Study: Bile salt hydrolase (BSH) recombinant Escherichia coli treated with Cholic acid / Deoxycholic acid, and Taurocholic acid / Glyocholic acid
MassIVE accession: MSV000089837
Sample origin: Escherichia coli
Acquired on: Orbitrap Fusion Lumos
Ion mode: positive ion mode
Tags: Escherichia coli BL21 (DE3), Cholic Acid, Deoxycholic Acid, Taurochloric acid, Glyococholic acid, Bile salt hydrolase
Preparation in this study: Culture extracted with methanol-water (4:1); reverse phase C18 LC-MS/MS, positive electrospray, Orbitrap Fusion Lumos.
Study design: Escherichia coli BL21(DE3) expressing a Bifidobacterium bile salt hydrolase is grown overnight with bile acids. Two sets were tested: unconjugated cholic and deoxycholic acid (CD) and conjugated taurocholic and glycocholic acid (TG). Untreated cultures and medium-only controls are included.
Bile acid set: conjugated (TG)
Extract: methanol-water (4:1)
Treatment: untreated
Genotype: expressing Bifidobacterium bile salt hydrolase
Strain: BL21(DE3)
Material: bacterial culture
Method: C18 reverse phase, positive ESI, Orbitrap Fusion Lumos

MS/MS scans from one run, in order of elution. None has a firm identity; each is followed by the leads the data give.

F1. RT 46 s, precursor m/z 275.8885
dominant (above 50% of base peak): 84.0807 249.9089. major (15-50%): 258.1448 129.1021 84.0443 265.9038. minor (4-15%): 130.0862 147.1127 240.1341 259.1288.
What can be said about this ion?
Reads as inorganic or metal-containing ion. This scan alone may not settle the call.

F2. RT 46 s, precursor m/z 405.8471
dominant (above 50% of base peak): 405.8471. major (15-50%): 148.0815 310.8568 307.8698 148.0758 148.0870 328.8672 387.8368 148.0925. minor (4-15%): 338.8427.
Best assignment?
Reads as inorganic or metal-containing ion.

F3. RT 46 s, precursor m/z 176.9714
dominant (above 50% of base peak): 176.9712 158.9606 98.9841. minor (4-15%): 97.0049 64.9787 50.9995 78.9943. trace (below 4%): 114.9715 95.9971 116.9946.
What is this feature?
Tentatively Medronic acid, O=P(O)(O)CP(=O)(O)O or a related isomer (CH6O6P2, [M+H]+). Likely class: Organic phosphonic acids and derivatives.
Assigned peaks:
- 176.9712: precursor
- 158.9606: CH5O5P2+ loss of H2O
- 97.0049: CH6O3P+ loss of HPO3
Candidates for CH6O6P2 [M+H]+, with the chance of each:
- Medronic acid, O=P(O)(O)CP(=O)(O)O, p=0.48
- not listed, p=0.52
